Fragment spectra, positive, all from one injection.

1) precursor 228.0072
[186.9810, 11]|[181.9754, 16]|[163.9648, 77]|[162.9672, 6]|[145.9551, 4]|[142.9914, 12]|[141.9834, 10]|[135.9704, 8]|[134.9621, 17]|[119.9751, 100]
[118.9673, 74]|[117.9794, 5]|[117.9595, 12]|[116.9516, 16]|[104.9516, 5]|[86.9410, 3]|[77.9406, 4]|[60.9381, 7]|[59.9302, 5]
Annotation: Likely inorganic or metal-containing ion. Estimated probability 0.80. RT 7.4 min.

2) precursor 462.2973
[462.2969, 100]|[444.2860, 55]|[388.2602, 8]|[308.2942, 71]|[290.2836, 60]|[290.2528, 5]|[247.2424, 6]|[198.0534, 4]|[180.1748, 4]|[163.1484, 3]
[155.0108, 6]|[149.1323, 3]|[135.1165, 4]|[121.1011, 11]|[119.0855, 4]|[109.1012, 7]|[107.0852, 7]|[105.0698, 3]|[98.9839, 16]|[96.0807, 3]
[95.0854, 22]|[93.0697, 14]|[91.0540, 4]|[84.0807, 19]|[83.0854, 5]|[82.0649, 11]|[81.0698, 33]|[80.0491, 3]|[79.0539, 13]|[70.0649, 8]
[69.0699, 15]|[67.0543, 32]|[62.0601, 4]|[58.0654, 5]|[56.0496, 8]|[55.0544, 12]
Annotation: Probably LPE O-18:3, C23H44NO6P, as [M+H]+. Estimated probability 0.84. RT 7.5 min.
Assigned peaks: m/z 55.0544 C4H7+; m/z 56.0496 C3H6N+; m/z 58.0654 C3H8N+; m/z 62.0601 C2H8NO+; m/z 67.0543 C5H7+; m/z 69.0699 C5H9+; m/z 70.0649 C4H8N+; m/z 79.0539 C6H7+; m/z 80.0491 C5H6N+; m/z 81.0698 C6H9+; m/z 82.0649 C5H8N+; m/z 83.0854 C6H11+; m/z 84.0807 C5H10N+; m/z 91.0540 C7H7+; m/z 93.0697 C7H9+; m/z 95.0854 C7H11+; m/z 96.0807 C6H10N+; m/z 98.9839 H4O4P+; m/z 105.0698 C8H9+; m/z 107.0852 C8H11+; m/z 109.1012 C8H13+; m/z 119.0855 C9H11+; m/z 121.1011 C9H13+; m/z 135.1165 C10H15+; m/z 149.1323 C11H17+; m/z 155.0108 C3H8O5P+; m/z 163.1484 C12H19+; m/z 180.1748 C12H22N+; m/z 247.2424 C18H31+; m/z 290.2836 C20H36N+; m/z 308.2942 C20H38NO+; m/z 388.2602 C20H39NO4P+; m/z 444.2860 C23H43NO5P+; m/z 462.2969 C23H45NO6P+ (precursor)

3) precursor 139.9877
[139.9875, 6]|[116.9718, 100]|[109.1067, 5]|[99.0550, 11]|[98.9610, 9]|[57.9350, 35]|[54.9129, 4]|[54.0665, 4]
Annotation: Likely inorganic or metal-containing ion. A better scan would help confirm this. Estimated probability 0.78. RT 7.5 min.

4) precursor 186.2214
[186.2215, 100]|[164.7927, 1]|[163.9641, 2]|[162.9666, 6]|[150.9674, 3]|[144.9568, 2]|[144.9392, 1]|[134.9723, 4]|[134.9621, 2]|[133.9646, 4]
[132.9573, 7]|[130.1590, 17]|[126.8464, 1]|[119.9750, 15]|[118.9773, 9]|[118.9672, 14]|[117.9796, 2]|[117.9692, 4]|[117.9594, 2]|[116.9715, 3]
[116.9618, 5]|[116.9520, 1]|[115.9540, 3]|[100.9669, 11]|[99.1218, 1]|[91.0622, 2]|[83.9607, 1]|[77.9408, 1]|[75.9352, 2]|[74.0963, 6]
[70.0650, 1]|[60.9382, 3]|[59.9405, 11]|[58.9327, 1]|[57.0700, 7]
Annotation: The ion is C12H28N+. RT 7.6 min.

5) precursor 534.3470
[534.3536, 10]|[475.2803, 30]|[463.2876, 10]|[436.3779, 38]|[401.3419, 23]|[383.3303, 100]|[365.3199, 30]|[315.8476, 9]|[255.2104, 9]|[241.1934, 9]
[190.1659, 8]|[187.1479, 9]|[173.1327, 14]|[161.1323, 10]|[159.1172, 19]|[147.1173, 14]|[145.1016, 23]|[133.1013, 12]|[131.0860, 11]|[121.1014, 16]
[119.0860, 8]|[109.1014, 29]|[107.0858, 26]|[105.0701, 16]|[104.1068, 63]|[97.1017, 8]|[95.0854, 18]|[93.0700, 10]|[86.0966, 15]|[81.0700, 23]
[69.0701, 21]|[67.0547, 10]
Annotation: Tentative composition C27H52NO7S+. A better scan would help confirm this. Estimated probability 0.88. RT 7.6 min.
Assigned peaks: m/z 67.0547 C5H7+; m/z 69.0701 C5H9+; m/z 81.0700 C6H9+; m/z 93.0700 C7H9+; m/z 95.0854 C7H11+; m/z 97.1017 C7H13+; m/z 105.0701 C8H9+; m/z 107.0858 C8H11+; m/z 109.1014 C8H13+; m/z 119.0860 C9H11+; m/z 121.1014 C9H13+; m/z 131.0860 C10H11+; m/z 133.1013 C10H13+; m/z 145.1016 C11H13+; m/z 147.1173 C11H15+; m/z 159.1172 C12H15+; m/z 161.1323 C12H17+; m/z 173.1327 C13H17+; m/z 187.1479 C14H19+; m/z 255.2104 C19H27+; m/z 436.3779 C27H50NO3+; m/z 463.2876 C27H43O4S+

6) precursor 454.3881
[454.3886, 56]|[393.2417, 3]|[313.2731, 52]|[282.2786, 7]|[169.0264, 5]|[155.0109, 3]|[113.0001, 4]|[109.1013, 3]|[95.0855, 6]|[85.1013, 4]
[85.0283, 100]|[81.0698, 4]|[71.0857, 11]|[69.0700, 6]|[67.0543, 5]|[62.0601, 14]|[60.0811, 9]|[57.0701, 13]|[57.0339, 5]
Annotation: The ion is C27H52NO4+. Class: Fatty Acyls. A better scan would help confirm this. Estimated probability 0.93. RT 7.6 min.
Assigned peaks: m/z 57.0339 C3H5O+; m/z 57.0701 C4H9+; m/z 60.0811 C3H10N+; m/z 62.0601 C2H8NO+; m/z 67.0543 C5H7+; m/z 69.0700 C5H9+; m/z 71.0857 C5H11+; m/z 81.0698 C6H9+; m/z 85.0283 C4H5O2+; m/z 95.0855 C7H11+; m/z 282.2786 C18H36NO+; m/z 313.2731 C19H37O3+; m/z 454.3886 C27H52NO4+ (precursor)

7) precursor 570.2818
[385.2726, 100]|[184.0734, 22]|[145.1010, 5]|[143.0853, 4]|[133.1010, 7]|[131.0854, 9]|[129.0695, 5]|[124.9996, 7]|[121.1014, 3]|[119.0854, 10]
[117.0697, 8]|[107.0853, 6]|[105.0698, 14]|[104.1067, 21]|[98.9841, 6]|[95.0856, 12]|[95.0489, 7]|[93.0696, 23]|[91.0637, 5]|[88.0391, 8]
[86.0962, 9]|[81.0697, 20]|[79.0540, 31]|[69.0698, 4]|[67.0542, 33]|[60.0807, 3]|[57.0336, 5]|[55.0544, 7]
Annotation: Tentatively the lipid LPS 22:6 (C28H44NO9P, [M+H]+). Estimated probability 0.67. RT 7.6 min.
Assigned peaks: m/z 55.0544 C4H7+; m/z 57.0336 C3H5O+; m/z 67.0542 C5H7+; m/z 79.0540 C6H7+; m/z 81.0697 C6H9+; m/z 86.0962 C5H12N+; m/z 88.0391 C3H6NO2+; m/z 93.0696 C7H9+; m/z 95.0489 C6H7O+; m/z 95.0856 C7H11+; m/z 98.9841 H4O4P+; m/z 104.1067 C5H14NO+; m/z 105.0698 C8H9+; m/z 107.0853 C8H11+; m/z 117.0697 C9H9+; m/z 119.0854 C9H11+; m/z 124.9996 C2H6O4P+; m/z 129.0695 C10H9+; m/z 131.0854 C10H11+; m/z 133.1010 C10H13+; m/z 143.0853 C11H11+; m/z 145.1010 C11H13+; m/z 184.0734 C5H15NO4P+; m/z 385.2726 C25H37O3+

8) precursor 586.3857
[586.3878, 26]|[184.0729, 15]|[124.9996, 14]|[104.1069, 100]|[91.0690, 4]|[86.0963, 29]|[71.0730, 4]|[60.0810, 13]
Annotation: Tentatively the lipid LPC 23:4 (C31H56NO7P, [M+H]+). Estimated probability 0.58. RT 7.6 min.
Assigned peaks: m/z 60.0810 C3H10N+; m/z 86.0963 C5H12N+; m/z 104.1069 C5H14NO+; m/z 124.9996 C2H6O4P+; m/z 184.0729 C5H15NO4P+; m/z 586.3878 C31H57NO7P+ (precursor)

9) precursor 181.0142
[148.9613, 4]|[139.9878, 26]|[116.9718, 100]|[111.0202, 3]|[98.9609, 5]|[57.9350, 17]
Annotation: Likely inorganic or metal-containing ion. Estimated probability 0.80. RT 7.6 min.

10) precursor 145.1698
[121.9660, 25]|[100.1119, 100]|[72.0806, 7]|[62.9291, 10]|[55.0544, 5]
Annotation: Tentative composition C8H21N2+. Estimated probability 0.71. RT 7.6 min.
Possible structures for C8H20N2 [M+H]+ (probability): 1-N,1-N,3-N,3-N-tetramethylbutane-1,3-diamine, CC(CCN(C)C)N(C)C (0.10); N',N'-dimethylhexane-1,6-diamine, CN(C)CCCCCCN (0.07); N,N'-diethylbutane-1,4-diamine, CCNCCCCNCC (0.04); other (0.79)
Assigned peaks: m/z 55.0544 C4H7+; m/z 72.0806 C4H10N+; m/z 100.1119 C6H14N+

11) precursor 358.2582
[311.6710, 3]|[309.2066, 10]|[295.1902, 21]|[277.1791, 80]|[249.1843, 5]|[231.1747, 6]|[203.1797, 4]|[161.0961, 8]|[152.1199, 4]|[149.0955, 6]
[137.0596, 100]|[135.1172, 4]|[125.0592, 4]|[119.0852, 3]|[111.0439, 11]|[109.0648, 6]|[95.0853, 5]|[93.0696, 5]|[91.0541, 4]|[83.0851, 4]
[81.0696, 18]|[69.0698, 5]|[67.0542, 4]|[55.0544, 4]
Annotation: [M+NH4]+ of C19H32O5; a weak lead is COC(=O)CCCCCCCCCCC1(OC)OC(=O)C(C)=C1C or something close to it. Estimated probability 0.58. RT 7.7 min.
Possible structures for C19H32O5 [M+NH4]+ (probability): COC(=O)CCCCCCCCCCC1(OC)OC(=O)C(C)=C1C (0.58); COC1(OC)CC(=O)C(CCCCCCCCCCO)=C(C)C1=O (0.04); other (0.38)
Assigned peaks: m/z 67.0542 C5H7+; m/z 69.0698 C5H9+; m/z 81.0696 C6H9+; m/z 91.0541 C7H7+; m/z 93.0696 C7H9+; m/z 95.0853 C7H11+; m/z 109.0648 C7H9O+; m/z 111.0439 C6H7O2+; m/z 135.1172 C10H15+; m/z 137.0596 C8H9O2+; m/z 149.0955 C10H13O+; m/z 161.0961 C11H13O+; m/z 231.1747 C16H23O+; m/z 249.1843 C16H25O2+; m/z 277.1791 C17H25O3+; m/z 295.1902 C17H27O4+; m/z 309.2066 C18H29O4+

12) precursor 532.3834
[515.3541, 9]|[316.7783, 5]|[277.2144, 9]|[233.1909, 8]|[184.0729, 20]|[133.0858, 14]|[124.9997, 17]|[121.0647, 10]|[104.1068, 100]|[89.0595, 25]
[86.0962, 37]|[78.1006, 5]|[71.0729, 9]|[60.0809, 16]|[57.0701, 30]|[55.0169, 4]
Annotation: Tentative composition C28H54NO8+. Estimated probability 0.73. RT 7.7 min.
Assigned peaks: m/z 57.0701 C4H9+; m/z 121.0647 C8H9O+; m/z 184.0729 C9H12O4+•

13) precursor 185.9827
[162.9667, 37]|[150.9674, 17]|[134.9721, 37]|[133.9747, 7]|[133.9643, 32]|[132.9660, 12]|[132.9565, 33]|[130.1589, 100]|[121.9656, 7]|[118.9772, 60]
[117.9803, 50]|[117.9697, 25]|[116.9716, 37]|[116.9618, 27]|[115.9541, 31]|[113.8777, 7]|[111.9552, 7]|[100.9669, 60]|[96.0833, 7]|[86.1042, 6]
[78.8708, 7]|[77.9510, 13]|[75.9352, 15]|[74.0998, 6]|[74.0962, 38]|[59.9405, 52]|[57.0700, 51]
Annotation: Likely inorganic or metal-containing ion. Estimated probability 0.80. RT 7.7 min.

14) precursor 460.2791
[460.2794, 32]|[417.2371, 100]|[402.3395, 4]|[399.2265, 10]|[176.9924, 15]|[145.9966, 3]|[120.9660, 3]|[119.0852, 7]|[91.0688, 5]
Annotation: Tentatively the lipid LPE O-16:1 (C21H44NO6P, [M+Na]+). Estimated probability 0.53. RT 7.7 min.
Assigned peaks: m/z 119.0852 C9H11+; m/z 176.9924 C3H7NaO5P+; m/z 399.2265 C19H37NaO5P+; m/z 417.2371 C19H39NaO6P+; m/z 460.2794 C21H44NNaO6P+ (precursor)

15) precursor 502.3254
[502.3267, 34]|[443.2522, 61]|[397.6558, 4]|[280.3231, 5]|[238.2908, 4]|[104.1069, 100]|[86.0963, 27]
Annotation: Likely formula C24H50NO6P ([M+Na]+, ion C24H50NNaO6P+). Class: Glycerophospholipids. Estimated probability 0.99. RT 7.7 min.
Assigned peaks: m/z 86.0963 C5H12N+; m/z 104.1069 C5H14NO+; m/z 443.2522 C21H41NaO6P+; m/z 502.3267 C24H50NNaO6P+ (precursor)

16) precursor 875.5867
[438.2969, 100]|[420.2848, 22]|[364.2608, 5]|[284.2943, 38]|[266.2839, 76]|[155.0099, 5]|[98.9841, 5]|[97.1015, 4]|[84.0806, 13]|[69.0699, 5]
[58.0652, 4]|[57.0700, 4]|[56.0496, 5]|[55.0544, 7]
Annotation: Tentative composition C42H89N2O12P2+. Estimated probability 0.58. RT 7.7 min.
Assigned peaks: m/z 55.0544 C4H7+; m/z 56.0496 C3H6N+; m/z 57.0700 C4H9+; m/z 58.0652 C3H8N+; m/z 69.0699 C5H9+; m/z 84.0806 C5H10N+; m/z 98.9841 H4O4P+; m/z 155.0099 C3H8O5P+; m/z 266.2839 C18H36N+; m/z 284.2943 C18H38NO+; m/z 364.2608 C18H39NO4P+; m/z 438.2969 C21H45NO6P+

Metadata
Organism or sample type: Mus musculus
Mass spectrometer: Q Exactive
Material: jejunum
Genotype: wild type
Extract: 70% methanol
Dataset: BAAT knockout mouse metabolome
Repository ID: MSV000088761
